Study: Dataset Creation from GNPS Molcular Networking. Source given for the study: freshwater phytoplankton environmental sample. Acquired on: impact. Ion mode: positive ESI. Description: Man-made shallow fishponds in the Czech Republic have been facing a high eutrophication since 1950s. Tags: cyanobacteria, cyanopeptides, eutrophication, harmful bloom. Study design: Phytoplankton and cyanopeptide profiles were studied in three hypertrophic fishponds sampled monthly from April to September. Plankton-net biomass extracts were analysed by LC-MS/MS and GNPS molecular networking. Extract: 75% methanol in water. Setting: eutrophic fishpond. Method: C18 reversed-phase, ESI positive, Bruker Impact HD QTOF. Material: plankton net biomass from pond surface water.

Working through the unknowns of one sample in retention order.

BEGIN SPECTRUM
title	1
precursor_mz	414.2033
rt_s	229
120.080;0.85 (C8H10N+)
166.086;1.00 (C9H12NO2+)
167.091;0.06
220.083;0.12 (C11H12N2O3+•)
238.093;0.44 (C11H14N2O4+•)
239.097;0.06
END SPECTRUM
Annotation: Ion C22H28N3O5+, likely [M+H]+ of C22H27N3O5; structure open.
Chance of each structure for C22H27N3O5 [M+H]+: Phe-Thr-Phe, CC(O)C(NC(=O)C(N)Cc1ccccc1)C(=O)NC(Cc1ccccc1)C(=O)O, p=0.38; Thr-Phe-Phe, CC(O)C(N)C(=O)NC(Cc1ccccc1)C(=O)NC(Cc1ccccc1)C(=O)O, p=0.13; NC(CCO)C(=O)NC(Cc1ccccc1)C(=O)NC(Cc1ccccc1)C(=O)O (in silico), p=0.04; not listed, p=0.45

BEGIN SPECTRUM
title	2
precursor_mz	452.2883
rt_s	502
99.091;0.03 (C5H11N2+)
102.091;0.07 (C5H12NO+)
105.070;0.07 (C8H9+)
144.113;0.24 (C6H14N3O+)
148.075;0.16 (C9H10NO+)
264.160;0.16 (C15H22NO3+)
265.161;0.03
432.259;0.03
450.272;0.03
452.287;1.00 (C22H38N5O5+ (precursor))
END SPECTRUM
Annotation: [M+H]+ of C22H37N5O5; a weak lead is Nostosin B, CCC(C)C(NC(=O)C(O)CCc1ccc(O)cc1)C(=O)NC(CO)CCCN=C(N)N or something close to it. Likely class: Phenols.
Chance of each structure for C22H37N5O5 [M+H]+: Nostosin B, CCC(C)C(NC(=O)C(O)CCc1ccc(O)cc1)C(=O)NC(CO)CCCN=C(N)N, p=0.38; not listed, p=0.62

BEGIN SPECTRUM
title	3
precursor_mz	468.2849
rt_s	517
99.091;0.36 (C5H11N2+)
141.114;0.08 (C6H13N4+)
142.097;0.11 (C6H12N3O+)
264.159;0.33 (C15H22NO3+)
292.152;0.08
390.239;0.19 (C21H32N3O4+ (CH6N2O2 lost))
432.261;0.73 (C22H34N5O4+ (2 H2O lost))
433.263;0.17
450.271;1.00 (C22H36N5O5+ (H2O lost))
451.274;0.24
END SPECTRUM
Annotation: Ion formula probably C22H38N5O6+.

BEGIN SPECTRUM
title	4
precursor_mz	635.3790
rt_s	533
140.107;0.50 (C8H14NO+)
266.186;0.16 (C14H24N3O2+)
543.314;0.10
585.340;0.69 (C30H45N6O6+ (CH6O2 lost))
586.343;0.22
601.334;0.19 (C30H45N6O7+ (CH6O lost))
602.336;0.11
603.351;1.00 (C30H47N6O7+ (CH4O lost))
604.352;0.30
635.375;0.14 (C31H51N6O8+ (precursor))
END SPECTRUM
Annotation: Ion formula probably C31H51N6O8+.

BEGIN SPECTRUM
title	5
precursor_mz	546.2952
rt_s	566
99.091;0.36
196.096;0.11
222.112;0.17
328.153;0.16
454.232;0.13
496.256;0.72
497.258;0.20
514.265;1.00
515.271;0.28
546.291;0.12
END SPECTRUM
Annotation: Losses from the precursor: CH4O to 514.265. Fragments with one fitting formula: 99.091 C5H11N2+. No formula scored well. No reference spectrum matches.

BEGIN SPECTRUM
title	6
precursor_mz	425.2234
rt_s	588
86.096;0.04 (C5H12N+)
111.985;0.09 (C4H2NOS+)
144.011;0.61 (C5H6NO2S+)
185.165;0.33 (C10H21N2O+)
186.168;0.04
213.069;1.00
213.162;0.08
214.072;0.11
215.065;0.03
312.138;0.05 (C14H22N3O3S+)
END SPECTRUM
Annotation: Ion formula probably C20H33N4O4S+.
Chance of each structure for C20H32N4O4S [M+H]+: CCC(C)C(N)C(=O)NC(C(=O)N1CCCC1c1nc(C(=O)OC)cs1)C(C)C, p=0.15; not listed, p=0.85

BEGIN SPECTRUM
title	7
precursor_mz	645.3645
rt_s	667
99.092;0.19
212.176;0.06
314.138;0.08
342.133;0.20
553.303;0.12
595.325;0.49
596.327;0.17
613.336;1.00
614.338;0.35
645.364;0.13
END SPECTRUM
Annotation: Losses from the precursor: CH4O to 613.336. Fragments with one fitting formula: 99.092 C5H11N2+. No formula scored well. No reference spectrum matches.

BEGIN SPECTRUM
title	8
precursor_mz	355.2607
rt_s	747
236.164;0.09 (C14H22NO2+)
252.159;0.03
254.174;0.04 (C14H24NO3+)
264.158;0.03
288.196;0.05 (C18H26NO2+ (CH9NO2 lost))
305.222;0.17 (C18H29N2O2+ (CH6O2 lost))
306.206;1.00 (C18H28NO3+ (CH7NO lost))
307.211;0.21
323.232;0.92 (C18H31N2O3+ (CH4O lost))
324.236;0.21
END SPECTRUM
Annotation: Ion C19H35N2O4+, likely [M+H]+ of C19H34N2O4; structure open.

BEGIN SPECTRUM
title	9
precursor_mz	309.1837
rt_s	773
86.096;0.46 (C5H12N+)
87.099;0.04
107.049;0.26 (C7H7O+)
131.118;0.06 (C6H15N2O+)
133.065;0.04
151.076;0.03
236.164;0.02
264.159;1.00 (C15H22NO3+ (CH3NO lost))
265.162;0.20
END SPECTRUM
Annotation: Ion C16H25N2O4+, likely [M+H]+ of C16H24N2O4; structure open.

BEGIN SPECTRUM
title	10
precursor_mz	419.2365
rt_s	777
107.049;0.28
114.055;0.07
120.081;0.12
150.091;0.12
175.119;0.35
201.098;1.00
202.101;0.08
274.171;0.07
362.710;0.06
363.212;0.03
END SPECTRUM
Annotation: Fragments with one fitting formula: 120.081 C8H10N+, 114.055 C5H8NO2+. No formula scored well. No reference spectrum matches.

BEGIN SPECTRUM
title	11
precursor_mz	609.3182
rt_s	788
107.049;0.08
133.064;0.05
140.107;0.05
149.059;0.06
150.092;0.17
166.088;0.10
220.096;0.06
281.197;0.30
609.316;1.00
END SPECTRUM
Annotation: Fragments with one fitting formula: 150.092 C9H12NO+, 140.107 C8H14NO+. No formula scored well. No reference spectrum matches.

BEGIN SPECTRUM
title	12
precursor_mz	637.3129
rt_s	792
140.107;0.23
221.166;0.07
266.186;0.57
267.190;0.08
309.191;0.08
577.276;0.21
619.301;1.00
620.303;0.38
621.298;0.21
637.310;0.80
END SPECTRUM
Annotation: Losses from the precursor: H2O to 619.301. Formula candidates: C33H46N2NaO9+ 0.54. If right, neutral C33H46N2O9, [M+Na]+. Under C33H46N2NaO9+: fragments: 619.301 C33H44N2NaO8+, 577.276 C32H42NaO8+, 309.191 C14H29O7+, 266.186 C17H25NNa+, 221.166 C13H21N2O+, 140.107 C8H14NO+. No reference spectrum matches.

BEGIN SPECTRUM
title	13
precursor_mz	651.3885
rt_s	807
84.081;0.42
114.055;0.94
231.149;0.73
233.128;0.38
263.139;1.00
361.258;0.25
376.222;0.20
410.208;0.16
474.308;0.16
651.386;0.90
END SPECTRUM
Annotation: Fragments with one fitting formula: 114.055 C5H8NO2+, 84.081 C5H10N+. No formula scored well. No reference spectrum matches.

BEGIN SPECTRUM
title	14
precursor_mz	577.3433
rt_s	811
144.011;0.10 (C5H6NO2S+)
154.159;0.11 (C10H20N+)
170.154;1.00 (C10H20NO+)
185.165;0.12 (C10H21N2O+)
213.069;0.67
238.217;0.45 (C15H28NO+)
251.212;0.17 (C15H27N2O+)
269.222;0.37 (C15H29N2O2+)
297.217;0.31 (C16H29N2O3+)
312.138;0.10
END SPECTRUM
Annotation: Ion formula probably C30H49N4O5S+.

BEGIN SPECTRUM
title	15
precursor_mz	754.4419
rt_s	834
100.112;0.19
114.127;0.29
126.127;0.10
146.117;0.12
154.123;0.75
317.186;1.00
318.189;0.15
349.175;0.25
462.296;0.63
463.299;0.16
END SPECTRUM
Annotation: Fragments with one fitting formula: 126.127 C8H16N+, 114.127 C7H16N+, 100.112 C6H14N+. No formula scored well. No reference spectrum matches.
